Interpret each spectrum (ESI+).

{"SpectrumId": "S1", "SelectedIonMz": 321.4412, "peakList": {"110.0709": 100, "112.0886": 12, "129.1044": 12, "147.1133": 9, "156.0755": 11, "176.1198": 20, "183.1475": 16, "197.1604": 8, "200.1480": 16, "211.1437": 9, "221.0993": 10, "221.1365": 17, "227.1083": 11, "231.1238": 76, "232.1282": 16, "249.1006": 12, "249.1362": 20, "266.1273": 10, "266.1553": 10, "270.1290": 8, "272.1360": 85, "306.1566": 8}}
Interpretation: Fragments with one fitting formula: 110.0709 C5H8N3+. Possible markers: 110.0709 (histidine immonium). RT 3.3 min.

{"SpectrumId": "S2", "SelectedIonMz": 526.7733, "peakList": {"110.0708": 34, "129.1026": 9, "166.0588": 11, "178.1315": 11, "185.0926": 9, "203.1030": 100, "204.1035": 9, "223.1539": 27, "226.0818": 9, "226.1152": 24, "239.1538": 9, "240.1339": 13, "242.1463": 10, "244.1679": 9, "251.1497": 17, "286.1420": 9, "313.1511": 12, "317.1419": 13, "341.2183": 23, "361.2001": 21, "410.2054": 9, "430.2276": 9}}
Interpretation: Fragments with one fitting formula: 129.1026 C6H13N2O+, 110.0708 C5H8N3+. Possible markers: 110.0708 (histidine immonium). RT 3.1 min.

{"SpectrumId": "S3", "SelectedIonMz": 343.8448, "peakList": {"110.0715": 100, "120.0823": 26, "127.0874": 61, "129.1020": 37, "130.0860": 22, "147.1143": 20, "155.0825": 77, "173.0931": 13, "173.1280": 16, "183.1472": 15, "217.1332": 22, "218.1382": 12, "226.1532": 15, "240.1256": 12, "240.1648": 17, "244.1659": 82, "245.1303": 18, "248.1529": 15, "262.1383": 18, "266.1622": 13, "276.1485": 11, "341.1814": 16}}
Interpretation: Fragments with one fitting formula: 127.0874 C6H11N2O+. RT 3.3 min.

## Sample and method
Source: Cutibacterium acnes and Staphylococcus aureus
Acquired on: maXis
Run details: strain: KPA171202 and JE2; material: culture XAD16 extract; method: C18 reversed phase, maXis Q-TOF, ESI positive; extract: methanol-water (4:1); medium: BHI with XAD16; setting: anaerobic; treatment: coculture
Dataset: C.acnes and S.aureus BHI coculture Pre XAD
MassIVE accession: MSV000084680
